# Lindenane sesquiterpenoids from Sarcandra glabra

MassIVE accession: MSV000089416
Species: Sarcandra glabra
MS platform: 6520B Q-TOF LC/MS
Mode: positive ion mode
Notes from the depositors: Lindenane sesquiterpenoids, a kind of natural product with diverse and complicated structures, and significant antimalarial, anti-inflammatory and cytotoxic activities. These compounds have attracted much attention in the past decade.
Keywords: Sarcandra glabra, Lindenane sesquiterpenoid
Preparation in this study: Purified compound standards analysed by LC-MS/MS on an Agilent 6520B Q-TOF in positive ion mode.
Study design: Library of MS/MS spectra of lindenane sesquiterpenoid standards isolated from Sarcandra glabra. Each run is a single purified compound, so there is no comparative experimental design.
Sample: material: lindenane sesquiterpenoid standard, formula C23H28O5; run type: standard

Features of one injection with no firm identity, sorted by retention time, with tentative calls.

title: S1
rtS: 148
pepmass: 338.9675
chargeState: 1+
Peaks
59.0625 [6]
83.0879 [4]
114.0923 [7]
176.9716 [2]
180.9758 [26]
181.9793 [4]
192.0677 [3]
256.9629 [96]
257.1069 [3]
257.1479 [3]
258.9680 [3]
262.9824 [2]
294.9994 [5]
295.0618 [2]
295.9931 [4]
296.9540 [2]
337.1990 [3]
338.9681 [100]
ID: Likely inorganic or metal-containing ion.

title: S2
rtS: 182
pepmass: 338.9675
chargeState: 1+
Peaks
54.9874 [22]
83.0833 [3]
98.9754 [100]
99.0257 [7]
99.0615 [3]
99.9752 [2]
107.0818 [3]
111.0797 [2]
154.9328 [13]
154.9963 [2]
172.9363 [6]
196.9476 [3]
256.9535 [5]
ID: Likely inorganic or metal-containing ion.

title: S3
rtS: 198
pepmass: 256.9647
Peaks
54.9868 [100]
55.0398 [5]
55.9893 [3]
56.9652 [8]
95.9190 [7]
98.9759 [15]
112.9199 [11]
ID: Likely inorganic or metal-containing ion.

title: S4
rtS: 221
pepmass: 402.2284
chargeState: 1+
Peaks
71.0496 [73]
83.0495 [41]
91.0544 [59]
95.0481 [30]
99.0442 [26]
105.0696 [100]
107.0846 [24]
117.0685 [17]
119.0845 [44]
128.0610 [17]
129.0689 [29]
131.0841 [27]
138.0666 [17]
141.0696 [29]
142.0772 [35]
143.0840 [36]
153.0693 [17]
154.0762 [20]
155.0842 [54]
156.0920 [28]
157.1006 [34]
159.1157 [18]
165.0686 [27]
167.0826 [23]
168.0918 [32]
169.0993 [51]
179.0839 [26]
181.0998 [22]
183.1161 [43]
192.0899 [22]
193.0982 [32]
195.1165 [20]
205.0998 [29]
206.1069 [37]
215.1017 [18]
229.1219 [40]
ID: Best ion formula, uncertain: C23H32NO5+. This ion alone may not settle the call.
Peaks:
71.0496 = C4H7O+
83.0495 = C5H7O+
91.0544 = C7H7+
95.0481 = C6H7O+
99.0442 = C5H7O2+
105.0696 = C8H9+
107.0846 = C8H11+
119.0845 = C9H11+
128.0610 = C10H8+•
129.0689 = C10H9+
138.0666 = C8H10O2+•
141.0696 = C11H9+
142.0772 = C11H10+•
153.0693 = C12H9+
157.1006 = C12H13+
159.1157 = C12H15+
165.0686 = C13H9+
181.0998 = C14H13+
183.1161 = C14H15+
195.1165 = C15H15+
205.0998 = C16H13+
229.1219 = C15H17O2+

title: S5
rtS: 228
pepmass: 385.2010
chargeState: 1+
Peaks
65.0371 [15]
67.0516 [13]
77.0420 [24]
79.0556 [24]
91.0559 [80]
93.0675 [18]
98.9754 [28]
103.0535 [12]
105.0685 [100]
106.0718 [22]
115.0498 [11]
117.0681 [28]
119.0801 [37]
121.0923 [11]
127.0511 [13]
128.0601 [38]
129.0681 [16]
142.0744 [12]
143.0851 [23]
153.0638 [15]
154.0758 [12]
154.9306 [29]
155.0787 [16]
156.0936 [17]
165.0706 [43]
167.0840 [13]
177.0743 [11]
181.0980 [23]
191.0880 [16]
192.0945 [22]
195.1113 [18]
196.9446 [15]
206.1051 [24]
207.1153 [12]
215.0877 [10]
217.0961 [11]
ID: Best ion formula, uncertain: C23H29O5+. This scan alone may not settle the call. Some main peaks are unassigned, so the spectrum may be mixed.

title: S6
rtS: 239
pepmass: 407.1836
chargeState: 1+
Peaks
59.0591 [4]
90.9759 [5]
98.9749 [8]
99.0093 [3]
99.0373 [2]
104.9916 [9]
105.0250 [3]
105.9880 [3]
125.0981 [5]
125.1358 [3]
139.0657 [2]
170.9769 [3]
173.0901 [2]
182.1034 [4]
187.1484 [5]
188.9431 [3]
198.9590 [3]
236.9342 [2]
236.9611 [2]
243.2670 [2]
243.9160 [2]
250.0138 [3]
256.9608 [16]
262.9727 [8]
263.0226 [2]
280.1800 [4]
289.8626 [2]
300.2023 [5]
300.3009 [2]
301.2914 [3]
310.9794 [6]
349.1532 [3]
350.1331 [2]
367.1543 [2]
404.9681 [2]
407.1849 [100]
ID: Best ion formula, uncertain: C23H28NaO5+. This ion alone may not settle the call.

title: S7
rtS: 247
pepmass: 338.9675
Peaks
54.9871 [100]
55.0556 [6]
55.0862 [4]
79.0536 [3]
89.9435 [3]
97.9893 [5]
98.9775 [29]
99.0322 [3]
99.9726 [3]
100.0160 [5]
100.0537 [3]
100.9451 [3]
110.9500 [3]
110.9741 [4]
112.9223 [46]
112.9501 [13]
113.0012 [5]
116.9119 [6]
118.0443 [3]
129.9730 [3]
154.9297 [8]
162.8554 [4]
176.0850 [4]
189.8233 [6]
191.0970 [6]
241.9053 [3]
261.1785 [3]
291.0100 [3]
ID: Likely inorganic or metal-containing ion. This scan alone may not settle the call.

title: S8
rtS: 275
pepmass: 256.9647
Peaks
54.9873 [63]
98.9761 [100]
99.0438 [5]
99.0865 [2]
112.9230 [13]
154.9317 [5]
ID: Likely inorganic or metal-containing ion.

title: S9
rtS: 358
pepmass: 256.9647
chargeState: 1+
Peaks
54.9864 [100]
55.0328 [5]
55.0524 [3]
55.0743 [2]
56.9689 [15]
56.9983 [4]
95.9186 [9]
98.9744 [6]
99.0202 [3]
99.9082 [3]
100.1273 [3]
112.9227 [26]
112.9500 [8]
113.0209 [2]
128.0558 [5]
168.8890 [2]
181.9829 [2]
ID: Likely inorganic or metal-containing ion.
